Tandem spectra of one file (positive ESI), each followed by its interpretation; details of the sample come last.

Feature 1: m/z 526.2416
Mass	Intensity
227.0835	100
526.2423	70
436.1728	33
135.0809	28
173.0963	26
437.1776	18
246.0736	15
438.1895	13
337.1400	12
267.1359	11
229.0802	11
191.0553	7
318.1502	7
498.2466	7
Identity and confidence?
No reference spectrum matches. Formula: undetermined. Small ions: 135.0809 C9H11O+. Elutes at 8.7 min.

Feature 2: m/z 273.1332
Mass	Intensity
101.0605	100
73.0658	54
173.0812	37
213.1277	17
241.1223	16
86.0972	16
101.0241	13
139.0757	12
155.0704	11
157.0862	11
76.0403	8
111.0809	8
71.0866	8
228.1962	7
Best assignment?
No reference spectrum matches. Formula: undetermined. Small ions: 157.0862 C8H13O3+, 111.0809 C7H11O+, 101.0605 C5H9O2+, 101.0241 C4H5O3+, 86.0972 C5H12N+, 76.0403 C2H6NO2+. Elutes at 8.7 min.

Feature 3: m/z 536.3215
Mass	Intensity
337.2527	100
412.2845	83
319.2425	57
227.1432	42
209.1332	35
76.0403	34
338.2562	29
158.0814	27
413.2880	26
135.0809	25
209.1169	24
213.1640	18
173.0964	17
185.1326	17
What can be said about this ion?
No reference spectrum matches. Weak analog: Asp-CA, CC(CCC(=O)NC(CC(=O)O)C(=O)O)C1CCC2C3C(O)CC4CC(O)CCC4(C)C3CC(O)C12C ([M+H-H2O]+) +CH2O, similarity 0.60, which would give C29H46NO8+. Formula: undetermined. Small ions: 135.0809 C9H11O+. Elutes at 8.8 min.

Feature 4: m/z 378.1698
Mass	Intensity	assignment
318.1493	100	C21H20NO2+ (loss of C2H4O2)
300.1386	41	C21H18NO+ (loss of C2H6O3)
105.0706	41	C8H9+
319.1563	35
346.1440	34	C22H20NO3+ (loss of CH4O)
378.1701	31	C23H24NO4+ (precursor)
328.1334	27	C22H18NO2+ (loss of CH6O2)
288.1385	19	C20H18NO+ (loss of C3H6O3)
88.0402	18	C3H6NO2+
316.1337	15	C21H18NO2+ (loss of C2H6O2)
290.1538	13	C20H20NO+ (loss of C3H4O3)
320.1640	12
263.1070	12	C18H15O2+
331.1198	11
Identity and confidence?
Ion formula probably C23H24NO4+. Elutes at 8.8 min.

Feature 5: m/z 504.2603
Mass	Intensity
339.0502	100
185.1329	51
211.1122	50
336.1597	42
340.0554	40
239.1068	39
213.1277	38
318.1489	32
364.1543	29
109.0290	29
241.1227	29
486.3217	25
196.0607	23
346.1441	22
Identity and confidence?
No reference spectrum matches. Formula: undetermined. Small ions: 109.0290 C6H5O2+. Elutes at 8.8 min.

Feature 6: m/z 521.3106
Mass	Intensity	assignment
209.1176	100	C12H17O3+
135.0809	82	C9H11O+
281.1750	35	C16H25O4+
191.1070	24	C12H15O2+
173.0964	22	C12H13O+
210.1211	14
263.1642	11	C16H23O3+
73.0658	10	C4H9O+
161.0961	10	C11H13O+
486.3214	8
136.0842	8
282.1781	7
90.0923	6
336.1595	6
Which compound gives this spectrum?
C29H45O8+; most likely C29H44O8 as [M+H]+. No structure assigned. Likely class: Benzene and substituted derivatives. Elutes at 8.8 min.

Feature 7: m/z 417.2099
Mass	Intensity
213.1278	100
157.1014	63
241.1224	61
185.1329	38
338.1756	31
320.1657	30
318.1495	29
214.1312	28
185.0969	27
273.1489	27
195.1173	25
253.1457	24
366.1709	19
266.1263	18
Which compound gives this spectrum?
Likely calcium adduct ion: CaC18H37N2O4S+. Elutes at 8.8 min.

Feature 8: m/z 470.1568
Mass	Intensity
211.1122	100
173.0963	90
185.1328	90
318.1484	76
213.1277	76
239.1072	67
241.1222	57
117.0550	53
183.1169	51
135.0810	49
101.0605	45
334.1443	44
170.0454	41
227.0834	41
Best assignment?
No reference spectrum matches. Candidate ion formulas, none certain: C26H25NNaO6+, score 0.15. Small ions: 135.0810 C9H11O+, 117.0550 C5H9O3+, 101.0605 C5H9O2+. Elutes at 8.8 min.

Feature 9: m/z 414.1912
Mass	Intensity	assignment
336.1597	100	C21H22NO3+ (loss of C2H6O3)
185.1329	45	C14H17+
354.1701	45	C21H24NO4+ (loss of C2H4O2)
213.1277	40	C15H17O+
265.1228	39	C18H17O2+
211.1123	37	C15H15O+
382.1648	35	C22H24NO5+ (loss of CH4O)
364.1547	30	C22H22NO4+ (loss of CH6O2)
318.1487	27	C21H20NO2+ (loss of C2H8O4)
239.1067	27	C16H15O2+
183.0811	23	C13H11O+
337.1689	21	C21H23NO3+•
237.1274	20	C17H17O+
241.1222	18	C16H17O2+
What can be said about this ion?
C23H28NO6+; most likely C23H27NO6 as [M+H]+. No structure assigned. Elutes at 8.9 min.

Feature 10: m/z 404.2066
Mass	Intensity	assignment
255.1380	100	C17H19O2+
283.1333	59	C18H19O3+
241.1222	33	C16H17O2+
213.1278	27	C15H17O+
256.1413	20
237.1279	17	C17H17O+
90.0559	15	C3H8NO2+
298.1089	13
265.1226	12
144.0660	12	C6H10NO3+
105.0707	12	C8H9+
273.1495	11	C17H21O3+
209.1337	11	C16H17+
263.1063	11
What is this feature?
C22H30NO6+; most likely C22H29NO6 as [M+H]+. No structure assigned. Elutes at 8.9 min.

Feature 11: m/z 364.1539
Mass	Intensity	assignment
306.1480	100
364.1541	83	C22H22NO4+ (precursor)
318.1487	82	C21H20NO2+ (loss of CH2O2)
263.1068	76	C18H15O2+
334.1436	63	C21H20NO3+ (loss of CH2O)
288.1387	48	C20H18NO+ (loss of C2H4O3)
336.1599	44	C21H22NO3+ (loss of CO)
346.1442	42	C22H20NO3+ (loss of H2O)
239.1072	27	C16H15O2+
300.1378	26	C18H20O4+•
281.1165	25
278.1543	20	C19H20NO+ (loss of C3H2O3)
303.1370	20
316.1332	19	C21H18NO2+ (loss of CH4O2)
Identity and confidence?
The ion is C22H22NO4+. Elutes at 8.9 min.

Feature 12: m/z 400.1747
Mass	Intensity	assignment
213.1274	100	C15H17O+
265.1222	95	C18H17O2+
241.1225	71	C16H17O2+
400.1749	69	C22H26NO6+ (precursor)
185.0966	68	C13H13O+
382.1644	67
253.1228	54	C17H17O2+
281.1169	46
237.1276	46	C17H17O+
225.1279	45	C16H17O+
320.1645	43	C21H22NO2+ (loss of CH4O4)
364.1541	40
157.1014	40	C12H13+
215.1443	39	C15H19O+
Which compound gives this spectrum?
C22H26NO6+; most likely C22H25NO6 as [M+H]+. No structure assigned. Elutes at 9.0 min.

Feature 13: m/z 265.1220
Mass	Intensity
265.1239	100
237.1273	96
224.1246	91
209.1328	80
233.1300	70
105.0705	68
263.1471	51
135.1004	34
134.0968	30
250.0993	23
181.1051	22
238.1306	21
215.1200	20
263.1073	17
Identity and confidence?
Ion formula probably C18H17O2+. May be an in-source fragment. Elutes at 9.0 min.

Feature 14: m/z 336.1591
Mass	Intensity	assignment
336.1598	100	C21H22NO3+ (precursor)
209.1326	62	C16H17+
277.2166	59
318.1490	56	C21H20NO2+ (loss of H2O)
227.1432	43	C16H19O+
105.0706	40	C8H9+
319.2426	39
295.2279	28
101.0605	28	C5H9O2+
97.1021	23	C7H13+
306.1500	23	C20H20NO2+ (loss of CH2O)
300.1396	22	C21H18NO+ (loss of 2 H2O)
111.0808	21	C7H11O+
265.1237	20	C18H17O2+ (loss of C3H5NO)
What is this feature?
The ion is C21H22NO3+. This scan alone may not settle the call. Elutes at 9.0 min.

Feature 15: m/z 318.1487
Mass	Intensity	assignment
143.0708	100
318.1494	68	C21H20NO2+ (precursor)
101.0605	49	C5H9O2+
105.0706	39	C8H9+
115.0759	34	C6H11O2+
275.0555	30
69.0346	26	C4H5O+
267.1382	24
290.1542	22	C20H20NO+ (loss of CO)
73.0659	21	C4H9O+
71.0866	19	C5H11+
117.0551	17
239.1428	16
249.1284	14	C18H17O+ (loss of C3H3NO)
Identity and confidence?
Ion formula probably C21H20NO2+. This scan alone may not settle the call. Elutes at 9.0 min.

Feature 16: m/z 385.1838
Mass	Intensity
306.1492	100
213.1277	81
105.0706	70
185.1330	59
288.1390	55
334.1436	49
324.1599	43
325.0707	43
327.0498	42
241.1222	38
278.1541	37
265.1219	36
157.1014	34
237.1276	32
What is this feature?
Likely calcium adduct ion: CaC17H33N2O3S+. Elutes at 9.0 min.

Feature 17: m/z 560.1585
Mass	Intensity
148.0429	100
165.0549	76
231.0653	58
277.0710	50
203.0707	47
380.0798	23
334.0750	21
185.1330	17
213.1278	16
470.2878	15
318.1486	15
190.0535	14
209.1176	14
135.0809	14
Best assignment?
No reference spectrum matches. Candidate ion formulas, none certain: C27H30NO10S+, score 0.63. If C27H30NO10S+: peaks explained: 380.0798 C17H18NO7S+, 334.0750 C16H16NO5S+, 277.0710 C14H13O6+, 231.0653 C13H11O4+, 213.1278 C15H17O+, 209.1176 C12H17O3+, 203.0707 C12H11O3+, 190.0535 C7H12NO3S+, 185.1330 C14H17+, 165.0549 C9H9O3+, 148.0429 C5H10NO2S+, 135.0809 C9H11O+. Elutes at 9.0 min.

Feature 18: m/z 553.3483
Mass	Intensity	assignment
412.2849	100	C26H38NO3+
337.2527	68
413.2882	31
319.2426	27
338.2563	18
227.1432	14	C16H19O+
117.0552	14	C5H9O3+
76.0404	13	C2H6NO2+
135.0807	12	C9H11O+
136.0761	11	C8H10NO+
209.1342	11	C16H17+
335.2374	11
173.0960	10	C12H13O+
158.0814	10	C7H12NO3+
Best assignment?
Ion formula probably C29H49N2O8+. Another ion of the same compound would help confirm this. Elutes at 9.0 min.

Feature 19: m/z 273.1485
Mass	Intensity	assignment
101.0605	100	C5H9O2+
73.0658	63	C4H9O+
213.1277	58	C15H17O+ (loss of C2H4O2)
241.1225	51	C16H17O2+ (loss of CH4O)
173.0815	30
71.0866	26	C5H11+
115.0758	21	C6H11O2+
153.0660	19
101.0241	17	C4H5O3+
185.1330	17	C14H17+ (loss of C3H4O3)
179.1070	10	C11H15O2+ (loss of C6H6O)
135.1172	10	C10H15+
214.1310	9
242.1257	9
Identity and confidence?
C17H21O3+; most likely C17H20O3 as [M+H]+. No structure assigned. Elutes at 9.0 min.

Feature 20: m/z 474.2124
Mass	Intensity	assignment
211.1122	100	C15H15O+
239.1068	61	C16H15O2+
213.1280	55	C15H17O+
336.1599	36	C21H22NO3+
196.0609	34	C9H10NO4+
185.1329	27	C14H17+
318.1492	25
212.1160	21
256.0812	19
364.1550	19	C22H22NO4+
281.1171	18	C18H17O3+
214.0715	18	C9H12NO5+
241.1229	17	C16H17O2+
346.1441	16	C22H20NO3+
What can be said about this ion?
C25H32NO8+; most likely C25H31NO8 as [M+H]+. No structure assigned. Elutes at 9.0 min.

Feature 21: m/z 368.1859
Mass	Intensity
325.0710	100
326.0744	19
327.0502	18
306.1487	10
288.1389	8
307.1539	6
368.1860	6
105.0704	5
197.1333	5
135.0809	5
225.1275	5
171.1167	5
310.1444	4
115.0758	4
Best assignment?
Ion formula probably C22H26NO4+. This scan alone may not settle the call. Much of the strong signal is not assigned to this ion. Elutes at 9.1 min.

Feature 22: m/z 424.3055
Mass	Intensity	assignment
371.2580	100	C24H35O3+ (loss of 2 H2O + NH3)
372.2614	30
353.2475	29	C24H33O2+ (loss of H9NO3)
355.2628	14
335.2371	11	C24H31O+ (loss of H11NO4)
354.2509	8
373.2673	4
336.2407	3
Which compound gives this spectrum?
Likely 3-Dehydrocholic acid, CC(CCC(=O)O)C1CCC2C3C(O)CC4CC(=O)CCC4(C)C3CC(O)C12C or a close isomer (C24H38O5, [M+NH4]+). Likely class: Steroids and steroid derivatives. Elutes at 9.1 min.
Possible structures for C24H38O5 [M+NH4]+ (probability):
  3-Dehydrocholic acid, CC(CCC(=O)O)C1CCC2C3C(O)CC4CC(=O)CCC4(C)C3CC(O)C12C, p=0.31
  something else, p=0.69

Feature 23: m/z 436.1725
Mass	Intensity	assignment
436.1733	100	C23H27NNaO6+ (precursor)
263.1069	3	C18H15O2+
418.1632	3	C23H25NNaO5+ (loss of H2O)
318.1494	2	C21H20NO2+
274.1042	2
267.1356	2	C16H20NaO2+
307.0970	1	C19H15O4+
211.1123	1	C15H15O+
393.1683	1	C22H26NaO5+ (loss of HNCO)
279.1021	1	C18H15O3+
185.1329	1	C14H17+
378.1700	1
213.1273	1	C15H17O+
135.0809	1	C9H11O+
What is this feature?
Ion formula probably C23H27NNaO6+. Elutes at 9.1 min.

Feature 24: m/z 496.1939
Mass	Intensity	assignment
496.1936	100	C25H31NNaO8+ (precursor)
267.1357	85	C16H20NaO2+
335.1256	47	C19H20NaO4+
478.1835	43	C25H29NNaO7+ (loss of H2O)
436.1735	42	C23H27NNaO6+ (loss of C2H4O2)
353.2476	41
355.2630	33
208.0585	31	C8H11NNaO4+
318.1493	30	C21H20NO2+
252.0481	29	C9H11NNaO6+
422.1270	26
454.1831	20
337.2532	19
268.1387	19
Identity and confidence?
Ion formula probably C25H31NNaO8+. Elutes at 9.1 min.

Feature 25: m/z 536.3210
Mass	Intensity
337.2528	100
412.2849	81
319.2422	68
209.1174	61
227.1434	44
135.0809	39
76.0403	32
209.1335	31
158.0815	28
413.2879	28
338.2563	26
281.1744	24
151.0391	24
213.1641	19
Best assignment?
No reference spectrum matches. Formula: undetermined. Small ions: 158.0815 C7H12NO3+, 135.0809 C9H11O+. Elutes at 9.2 min.

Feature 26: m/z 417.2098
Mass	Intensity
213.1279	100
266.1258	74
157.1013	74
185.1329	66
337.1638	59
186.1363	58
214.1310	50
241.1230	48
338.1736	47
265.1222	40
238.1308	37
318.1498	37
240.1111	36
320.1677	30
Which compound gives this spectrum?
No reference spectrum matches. Formula: undetermined. Small ions: 157.1013 C12H13+. Elutes at 9.2 min.

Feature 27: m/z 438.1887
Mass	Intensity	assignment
438.1887	100	C23H29NNaO6+ (precursor)
274.1050	22	C13H17NNaO4+
318.1493	17	C21H20NO2+
165.0912	12	C10H13O2+
298.2744	6
300.1386	6	C21H18NO+
436.1733	6
263.1064	6
346.1439	5
319.1545	5
378.1708	4	C23H24NO4+ (loss of H5NaO2)
275.1079	4
275.1432	4	C20H19O+
420.1790	4	C23H27NNaO5+ (loss of H2O)
Which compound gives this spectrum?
C23H29NNaO6+; most likely C23H29NO6 as [M+Na]+. No structure assigned. Elutes at 9.3 min.
Possible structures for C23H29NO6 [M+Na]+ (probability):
  CC=C(C=C(C)C=C(C)C=CC=C(C)C(=O)C1C(=O)NC2(O)CCOC12)C(=O)OC, p=0.13
  something else, p=0.87

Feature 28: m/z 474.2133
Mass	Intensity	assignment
337.2526	100
196.0609	77	C9H10NO4+
412.2851	68
76.0403	65	C2H6NO2+
319.2424	65
338.2567	64
413.2889	57
213.1279	51	C15H17O+
173.0962	49	C12H13O+
256.0820	47	C11H14NO6+
135.0807	47	C9H11O+
158.0812	46	C7H12NO3+
214.0710	46	C9H12NO5+
241.1225	43	C16H17O2+
Best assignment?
C25H32NO8+; most likely C25H31NO8 as [M+H]+. No structure assigned. This scan alone may not settle the call. Elutes at 9.3 min.

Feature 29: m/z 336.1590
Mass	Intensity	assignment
209.1330	100	C16H17+
336.1602	96	C21H22NO3+ (precursor)
227.1427	73
253.1455	67
318.1500	62	C21H20NO2+ (loss of H2O)
319.2423	57
334.1451	43
306.1492	40	C20H20NO2+ (loss of CH2O)
290.1530	36
195.1170	35	C15H15+
265.1220	30
105.0704	27	C8H9+
308.1648	24	C20H22NO2+ (loss of CO)
237.1281	24	C17H17O+ (loss of C4H5NO2)
Which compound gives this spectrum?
Ion formula probably C21H22NO3+. May be an in-source fragment. Elutes at 9.3 min.

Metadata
Organism: Fusarium fujikuroi
MS platform: Q Exactive
Treatment: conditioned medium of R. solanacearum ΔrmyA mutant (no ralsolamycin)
Material: culture extract
Medium: low-nitrogen ICI medium (6 mM NH4NO3)
Data set: Fusarium
MassIVE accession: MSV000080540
